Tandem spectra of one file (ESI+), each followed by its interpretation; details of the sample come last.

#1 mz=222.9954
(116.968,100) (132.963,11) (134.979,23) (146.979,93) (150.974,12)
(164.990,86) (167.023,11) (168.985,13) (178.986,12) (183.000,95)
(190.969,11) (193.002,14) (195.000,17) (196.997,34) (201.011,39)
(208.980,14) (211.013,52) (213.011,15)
Probably not a sample metabolite as such: calcium adduct ion, CaC5H11O5S+. Estimated probability 0.85. It comes off at 16.9 min.

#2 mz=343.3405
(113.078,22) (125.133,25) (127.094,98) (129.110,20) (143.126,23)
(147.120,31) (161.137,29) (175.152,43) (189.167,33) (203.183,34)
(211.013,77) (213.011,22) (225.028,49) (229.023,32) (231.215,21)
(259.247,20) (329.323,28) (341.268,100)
Fragments with one fitting formula: 125.133 C9H17+. It comes off at 17.0 min.

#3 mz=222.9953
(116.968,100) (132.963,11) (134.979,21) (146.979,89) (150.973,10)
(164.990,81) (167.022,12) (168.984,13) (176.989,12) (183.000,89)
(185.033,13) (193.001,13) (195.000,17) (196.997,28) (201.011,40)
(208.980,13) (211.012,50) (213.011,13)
Probably not a sample metabolite as such: calcium adduct ion, CaC5H11O5S+. Estimated probability 0.85. It comes off at 17.2 min.

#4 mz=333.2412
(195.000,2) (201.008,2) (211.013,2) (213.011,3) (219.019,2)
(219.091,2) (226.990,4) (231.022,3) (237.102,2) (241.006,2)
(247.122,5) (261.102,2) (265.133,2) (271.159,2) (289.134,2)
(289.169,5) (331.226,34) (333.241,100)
Probably not a sample metabolite as such: calcium adduct ion, CaC15H37N2O3+. Estimated probability 0.56. It comes off at 17.3 min.

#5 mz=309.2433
(119.086,16) [C9H11+] (121.101,15) [C9H13+] (125.096,22) [C8H13O+] (133.102,38) [C10H13+] (135.117,20) [C10H15+]
(147.117,28) [C11H15+] (149.133,15) [C11H17+] (151.112,100) [C10H15O+] (152.116,12) (161.133,35) [C12H17+]
(165.128,20) [C11H17O+] (171.117,13) (175.149,11) [C13H19+] (179.144,14) [C12H19O+] (231.212,10) [C17H27+]
(249.222,17) [C17H29O+] (277.217,66) [C18H29O2+] (278.221,13)
Likely the lipid FA 18:3;O methyl ester (C19H32O3, [M+H]+). Estimated probability 0.71. It comes off at 17.5 min.

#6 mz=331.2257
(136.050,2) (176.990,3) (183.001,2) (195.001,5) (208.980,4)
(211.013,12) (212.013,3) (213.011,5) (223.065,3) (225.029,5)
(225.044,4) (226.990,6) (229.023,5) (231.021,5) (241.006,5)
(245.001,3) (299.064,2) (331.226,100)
Best ion formula, uncertain: C19H32NaO3+. Another ion of the same compound would help confirm this. It comes off at 17.7 min.

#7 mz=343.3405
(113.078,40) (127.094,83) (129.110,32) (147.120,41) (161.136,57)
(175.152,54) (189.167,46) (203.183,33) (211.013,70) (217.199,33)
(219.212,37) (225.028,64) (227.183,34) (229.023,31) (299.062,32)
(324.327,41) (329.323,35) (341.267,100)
Not annotated. It comes off at 17.8 min.

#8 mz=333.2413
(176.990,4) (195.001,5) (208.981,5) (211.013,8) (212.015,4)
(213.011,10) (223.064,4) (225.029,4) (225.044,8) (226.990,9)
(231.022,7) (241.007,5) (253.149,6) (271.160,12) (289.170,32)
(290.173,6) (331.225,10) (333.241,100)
Probably not a sample metabolite as such: calcium adduct ion, CaC15H37N2O3+. Estimated probability 0.56. It comes off at 18.0 min.

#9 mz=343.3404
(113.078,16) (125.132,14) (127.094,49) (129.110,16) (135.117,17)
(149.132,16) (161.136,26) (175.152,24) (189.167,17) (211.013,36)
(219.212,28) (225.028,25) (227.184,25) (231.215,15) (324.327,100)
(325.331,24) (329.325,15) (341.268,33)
Fragments with one fitting formula: 135.117 C10H15+, 125.132 C9H17+. It comes off at 18.0 min.

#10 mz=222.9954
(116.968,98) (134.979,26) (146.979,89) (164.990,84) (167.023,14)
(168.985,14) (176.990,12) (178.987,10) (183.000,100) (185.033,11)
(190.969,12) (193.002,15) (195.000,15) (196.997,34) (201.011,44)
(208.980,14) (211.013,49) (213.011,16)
Probably not a sample metabolite as such: calcium adduct ion, CaC5H11O5S+. Estimated probability 0.85. It comes off at 18.0 min.

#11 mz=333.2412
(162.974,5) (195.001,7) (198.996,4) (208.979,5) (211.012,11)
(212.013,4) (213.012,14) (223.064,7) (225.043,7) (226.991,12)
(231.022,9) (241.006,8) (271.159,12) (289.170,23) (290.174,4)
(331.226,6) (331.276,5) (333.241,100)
Probably not a sample metabolite as such: calcium adduct ion, CaC15H37N2O3+. Estimated probability 0.56. It comes off at 18.1 min.

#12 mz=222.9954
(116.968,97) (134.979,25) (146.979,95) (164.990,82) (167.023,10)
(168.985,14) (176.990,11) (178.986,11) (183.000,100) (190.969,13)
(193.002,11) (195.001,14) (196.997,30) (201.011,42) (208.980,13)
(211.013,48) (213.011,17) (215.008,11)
Probably not a sample metabolite as such: calcium adduct ion, CaC5H11O5S+. Estimated probability 0.85. It comes off at 18.2 min.

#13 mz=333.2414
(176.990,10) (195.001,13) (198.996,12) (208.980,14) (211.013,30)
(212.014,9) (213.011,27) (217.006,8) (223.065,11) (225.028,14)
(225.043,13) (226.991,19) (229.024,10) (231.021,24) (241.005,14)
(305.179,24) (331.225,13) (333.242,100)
Probably not a sample metabolite as such: calcium adduct ion, CaC15H37N2O3+. Estimated probability 0.56. It comes off at 18.2 min.

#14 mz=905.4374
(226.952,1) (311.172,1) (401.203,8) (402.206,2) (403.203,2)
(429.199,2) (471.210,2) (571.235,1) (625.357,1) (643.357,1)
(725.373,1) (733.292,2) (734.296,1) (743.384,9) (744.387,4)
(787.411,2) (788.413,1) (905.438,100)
Mass differences fit C6H10O5 to 743.384, C6H12O6 to 725.373. It comes off at 18.6 min.

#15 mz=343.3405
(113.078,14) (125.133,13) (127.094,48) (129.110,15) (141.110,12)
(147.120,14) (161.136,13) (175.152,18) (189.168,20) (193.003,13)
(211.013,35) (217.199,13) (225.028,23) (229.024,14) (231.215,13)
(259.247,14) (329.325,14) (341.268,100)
Fragments with one fitting formula: 125.133 C9H17+. It comes off at 18.9 min.

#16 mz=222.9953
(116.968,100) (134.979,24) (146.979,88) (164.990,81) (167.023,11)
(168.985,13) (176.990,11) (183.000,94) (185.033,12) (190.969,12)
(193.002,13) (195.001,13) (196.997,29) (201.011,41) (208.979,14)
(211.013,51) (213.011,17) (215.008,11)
Probably not a sample metabolite as such: calcium adduct ion, CaC5H11O5S+. Estimated probability 0.85. It comes off at 18.9 min.

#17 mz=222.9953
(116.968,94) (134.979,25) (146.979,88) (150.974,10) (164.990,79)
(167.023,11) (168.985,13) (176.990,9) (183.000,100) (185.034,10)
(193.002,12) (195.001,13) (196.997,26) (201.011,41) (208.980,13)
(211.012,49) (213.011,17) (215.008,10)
Probably not a sample metabolite as such: calcium adduct ion, CaC5H11O5S+. Estimated probability 0.85. It comes off at 19.0 min.

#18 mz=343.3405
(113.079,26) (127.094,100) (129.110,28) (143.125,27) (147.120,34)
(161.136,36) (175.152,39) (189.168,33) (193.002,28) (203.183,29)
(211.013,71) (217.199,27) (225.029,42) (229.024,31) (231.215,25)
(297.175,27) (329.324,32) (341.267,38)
Not annotated. It comes off at 19.2 min.

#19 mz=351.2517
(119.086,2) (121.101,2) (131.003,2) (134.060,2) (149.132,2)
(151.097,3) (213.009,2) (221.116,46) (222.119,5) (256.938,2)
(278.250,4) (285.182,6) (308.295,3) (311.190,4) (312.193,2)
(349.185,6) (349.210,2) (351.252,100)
Unassigned. It comes off at 19.2 min.

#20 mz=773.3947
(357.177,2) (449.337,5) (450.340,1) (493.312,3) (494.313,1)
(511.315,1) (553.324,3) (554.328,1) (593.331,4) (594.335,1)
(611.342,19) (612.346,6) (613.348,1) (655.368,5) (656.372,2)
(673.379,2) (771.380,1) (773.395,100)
Mass differences fit C6H10O5 to 611.342, C6H12O6 to 593.331. It comes off at 19.4 min.

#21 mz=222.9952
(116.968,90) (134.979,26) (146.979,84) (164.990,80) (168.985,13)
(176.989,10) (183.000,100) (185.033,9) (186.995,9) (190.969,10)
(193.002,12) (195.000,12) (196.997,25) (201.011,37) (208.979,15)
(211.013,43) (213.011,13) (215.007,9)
Probably not a sample metabolite as such: calcium adduct ion, CaC5H11O5S+. Estimated probability 0.85. It comes off at 20.0 min.

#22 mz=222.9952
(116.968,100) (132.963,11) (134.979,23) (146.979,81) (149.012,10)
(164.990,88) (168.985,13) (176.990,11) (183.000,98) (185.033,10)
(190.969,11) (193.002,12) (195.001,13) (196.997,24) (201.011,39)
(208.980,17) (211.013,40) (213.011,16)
Probably not a sample metabolite as such: calcium adduct ion, CaC5H11O5S+. Estimated probability 0.85. It comes off at 20.1 min.

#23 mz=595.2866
(176.993,13) [C3H7NaO5P+] (189.103,3) (203.053,17) [C6H12NaO6+] (265.009,47) [C6H11NaO8P+] (266.013,3)
(283.020,100) [C6H13NaO9P+] (284.023,7) (301.018,4) (313.275,81) [C19H37O3+] (314.278,18)
(353.268,8) (357.054,11) [C9H19NaO11P+] (415.223,79) [C19H37NaO6P+] (416.227,16) (433.234,26) [C19H39NaO7P+]
(434.237,5) (577.277,6) [C25H47NaO11P+] (595.287,59) [precursor]
Likely the lipid LPI 16:0 (C25H49O12P, [M+Na]+). Estimated probability 0.83. It comes off at 20.8 min.

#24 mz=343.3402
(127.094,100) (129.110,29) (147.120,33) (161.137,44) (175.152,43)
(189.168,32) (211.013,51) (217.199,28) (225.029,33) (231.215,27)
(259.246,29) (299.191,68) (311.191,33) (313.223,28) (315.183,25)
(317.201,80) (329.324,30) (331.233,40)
Unassigned. It comes off at 21.0 min.

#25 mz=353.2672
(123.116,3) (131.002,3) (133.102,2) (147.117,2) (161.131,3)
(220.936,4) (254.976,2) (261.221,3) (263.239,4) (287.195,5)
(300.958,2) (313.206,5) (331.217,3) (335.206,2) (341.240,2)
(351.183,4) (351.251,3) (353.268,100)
Best ion formula, uncertain: C21H37O4+. The call may need more than this one scan. It comes off at 21.4 min.

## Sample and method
Sample origin: Nocardia
Mass spectrometer: maXis
Preparation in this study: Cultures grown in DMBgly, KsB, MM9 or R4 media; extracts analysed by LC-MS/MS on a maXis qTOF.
Strain: IFM0406
Dataset: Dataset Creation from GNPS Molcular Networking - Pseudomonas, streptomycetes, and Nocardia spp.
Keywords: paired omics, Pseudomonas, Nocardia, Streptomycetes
